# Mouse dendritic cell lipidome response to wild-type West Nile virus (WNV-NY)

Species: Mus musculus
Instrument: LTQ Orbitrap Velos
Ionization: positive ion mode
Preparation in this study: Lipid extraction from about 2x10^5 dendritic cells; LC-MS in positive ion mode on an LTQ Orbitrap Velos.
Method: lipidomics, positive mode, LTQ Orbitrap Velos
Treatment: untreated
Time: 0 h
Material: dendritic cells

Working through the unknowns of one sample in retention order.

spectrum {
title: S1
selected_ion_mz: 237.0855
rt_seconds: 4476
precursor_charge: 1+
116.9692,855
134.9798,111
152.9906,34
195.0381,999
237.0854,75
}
Reads as calcium adduct ion (CaC8H21O3S+). This scan alone may not settle the call.

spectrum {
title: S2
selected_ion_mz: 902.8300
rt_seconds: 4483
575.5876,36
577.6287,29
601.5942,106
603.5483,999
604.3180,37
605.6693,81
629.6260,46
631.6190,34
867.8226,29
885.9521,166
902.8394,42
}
Tentative composition C57H108NO6+. Likely class: Glycerolipids. This scan alone may not settle the call.
Assigned peaks: 601.5942 C41H77O2+ | 605.6693 C42H85O+ | 629.6260 C43H81O2+

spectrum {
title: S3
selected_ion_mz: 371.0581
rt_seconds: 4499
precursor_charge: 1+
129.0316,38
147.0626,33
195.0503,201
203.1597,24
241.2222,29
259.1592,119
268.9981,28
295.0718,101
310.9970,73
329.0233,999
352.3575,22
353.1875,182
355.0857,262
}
Reads as metal adduct ion. This scan alone may not settle the call.

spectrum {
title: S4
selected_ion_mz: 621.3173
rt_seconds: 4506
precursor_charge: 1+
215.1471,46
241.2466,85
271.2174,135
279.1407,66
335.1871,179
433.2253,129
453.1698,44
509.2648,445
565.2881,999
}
Likely formula C33H50O7P2 ([M+H]+, ion C33H51O7P2+). Likely class: Benzene and substituted derivatives. This scan alone may not settle the call.
Assigned peaks: 215.1471 C15H19O+ | 565.2881 C30H47O6P2+
Possible structures for C33H50O7P2 [M+H]+ (probability): CC(C)(C)c1ccc(OP2OCC3(CO2)COP(=O)(Oc2ccc(C(C)(C)C)cc2C(C)(C)C)OC3)c(C(C)(C)C)c1: 0.29 | CC(C)(C)c1ccc(OP2(=O)OCC3(CO2)COP(=O)(c2ccc(C(C)(C)C)cc2C(C)(C)C)OC3)c(C(C)(C)C)c1 (in silico): 0.03 | not listed: 0.68

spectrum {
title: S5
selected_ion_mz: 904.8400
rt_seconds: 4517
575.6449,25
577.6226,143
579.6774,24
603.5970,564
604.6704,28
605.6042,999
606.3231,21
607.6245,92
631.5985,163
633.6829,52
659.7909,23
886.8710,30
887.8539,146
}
Tentative composition C57H110NO6+. This scan alone may not settle the call.

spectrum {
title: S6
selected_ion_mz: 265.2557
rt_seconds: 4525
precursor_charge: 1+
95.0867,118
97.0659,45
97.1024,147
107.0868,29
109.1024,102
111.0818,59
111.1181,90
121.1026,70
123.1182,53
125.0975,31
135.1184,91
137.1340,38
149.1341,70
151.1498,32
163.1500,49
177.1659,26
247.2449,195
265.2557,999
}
Tentative composition C18H33O+.
Assigned peaks: 95.0867 C7H11+ | 97.0659 C6H9O+ | 97.1024 C7H13+ | 107.0868 C8H11+ | 109.1024 C8H13+ | 111.0818 C7H11O+ | 111.1181 C8H15+ | 121.1026 C9H13+ | 123.1182 C9H15+ | 125.0975 C8H13O+ | 135.1184 C10H15+ | 137.1340 C10H17+ | 149.1341 C11H17+ | 151.1498 C11H19+ | 163.1500 C12H19+ | 177.1659 C13H21+ | 247.2449 C18H31+ | 265.2557 precursor

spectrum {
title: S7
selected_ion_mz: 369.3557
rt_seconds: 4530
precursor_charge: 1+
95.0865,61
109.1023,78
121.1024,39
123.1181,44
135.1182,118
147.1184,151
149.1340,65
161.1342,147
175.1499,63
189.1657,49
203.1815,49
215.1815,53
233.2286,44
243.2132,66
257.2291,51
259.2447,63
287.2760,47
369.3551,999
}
Tentative composition C27H45+. This scan alone may not settle the call.
Assigned peaks: 95.0865 C7H11+ | 109.1023 C8H13+ | 121.1024 C9H13+ | 123.1181 C9H15+ | 135.1182 C10H15+ | 147.1184 C11H15+ | 149.1340 C11H17+ | 161.1342 C12H17+ | 175.1499 C13H19+ | 189.1657 C14H21+ | 203.1815 C15H23+ | 215.1815 C16H23+ | 233.2286 C17H29+ | 243.2132 C18H27+ | 257.2291 C19H29+ | 259.2447 C19H31+ | 287.2760 C21H35+ | 369.3551 precursor
Possible structures for C27H48O2 [M+H-2H2O]+ (probability): 5-beta-cholestan-3-beta,6-beta-diol, CC(C)CCCC(C)C1CCC2C3CC(O)C4CC(O)CCC4(C)C3CCC12C: 0.09 | CC(C)CCCC(C)C1CCC2C3CCC4CC(O)CC(O)C4(C)C3CCC12C: 0.04 | 5beta-cholestane-3alpha,7alpha-diol, CC(C)CCCC(C)C1CCC2C3C(O)CC4CC(O)CCC4(C)C3CCC12C: 0.04 | 5alpha-Hydroxycholesterol, CC(C)CCCC(C)C1CCC2C3CCC4(O)CC(O)CCC4(C)C3CCC12C: 0.04 | not listed: 0.79

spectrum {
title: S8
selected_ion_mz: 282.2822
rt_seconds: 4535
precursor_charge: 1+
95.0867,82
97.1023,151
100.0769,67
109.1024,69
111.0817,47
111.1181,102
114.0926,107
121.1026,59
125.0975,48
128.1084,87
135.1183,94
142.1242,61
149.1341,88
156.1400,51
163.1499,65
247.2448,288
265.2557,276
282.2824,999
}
Probably FA 18:1 amide, C18H35NO, as [M+H]+.
Assigned peaks: 95.0867 C7H11+ | 97.1023 C7H13+ | 100.0769 C5H10NO+ | 109.1024 C8H13+ | 111.0817 C7H11O+ | 111.1181 C8H15+ | 114.0926 C6H12NO+ | 121.1026 C9H13+ | 125.0975 C8H13O+ | 128.1084 C7H14NO+ | 135.1183 C10H15+ | 142.1242 C8H16NO+ | 149.1341 C11H17+ | 156.1400 C9H18NO+ | 247.2448 C18H31+ | 265.2557 C18H33O+ | 282.2824 precursor
